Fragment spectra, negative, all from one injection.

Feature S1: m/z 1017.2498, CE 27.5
151.003:91 178.998:40 191.056:59[C7H11O6-] 243.030:92[C13H7O5-] 255.030:262 271.025:491 300.027:999[C15H8O7-•] 301.035:285[C15H9O7-] 505.099:755[C23H21O13-]
Annotation?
C46H49O26-; most likely C46H50O26 as [M-H]-. No structure assigned. Likely class: Flavonoids.

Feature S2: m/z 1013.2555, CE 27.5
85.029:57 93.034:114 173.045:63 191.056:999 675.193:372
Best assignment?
Small ions: 93.034 C6H5O-, 85.029 C4H5O2-.

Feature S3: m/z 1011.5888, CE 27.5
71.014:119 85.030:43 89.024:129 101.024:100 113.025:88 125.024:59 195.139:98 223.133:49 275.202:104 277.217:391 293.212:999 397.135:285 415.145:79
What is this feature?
Small ions: 113.025 C5H5O3-, 101.024 C4H5O3-, 89.024 C3H5O3-, 71.014 C3H3O2-.

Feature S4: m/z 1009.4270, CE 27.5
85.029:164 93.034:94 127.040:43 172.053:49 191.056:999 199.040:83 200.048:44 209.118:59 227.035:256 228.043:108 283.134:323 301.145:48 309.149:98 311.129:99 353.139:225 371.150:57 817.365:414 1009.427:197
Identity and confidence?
Small ions: 93.034 C6H5O-, 85.029 C4H5O2-.

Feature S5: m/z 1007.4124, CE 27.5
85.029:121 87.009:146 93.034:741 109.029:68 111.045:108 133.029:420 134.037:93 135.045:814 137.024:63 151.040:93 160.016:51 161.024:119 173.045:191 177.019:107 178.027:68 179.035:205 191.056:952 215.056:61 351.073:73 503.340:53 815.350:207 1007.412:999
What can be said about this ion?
Small ions: 111.045 C6H7O2-, 109.029 C6H5O2-, 93.034 C6H5O-, 87.009 C3H3O3-, 85.029 C4H5O2-. Possible markers: 93.034 (phenolate).

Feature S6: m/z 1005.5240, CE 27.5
71.014:121[C3H3O2-] 89.024:132[C3H5O3-] 101.024:119[C4H5O3-] 113.024:117[C5H5O3-] 141.017:417 209.118:999[C12H17O3-] 227.128:67[C12H19O4-] 231.100:110 249.111:154 255.233:539[C16H31O2-] 379.125:153[C15H23O11-] 397.136:336[C15H25O12-] 437.128:111[C17H25O13-] 487.340:157 589.251:44[C27H41O14-] 607.262:42[C27H43O15-] 635.363:42[C31H55O13-] 653.374:111[C31H57O14-] 675.358:182[C33H55O14-]
Annotation?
Best ion formula, uncertain: C49H81O21-.

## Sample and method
Species named by the depositors: Nerium oleander
Acquired on: Q Exactive
Data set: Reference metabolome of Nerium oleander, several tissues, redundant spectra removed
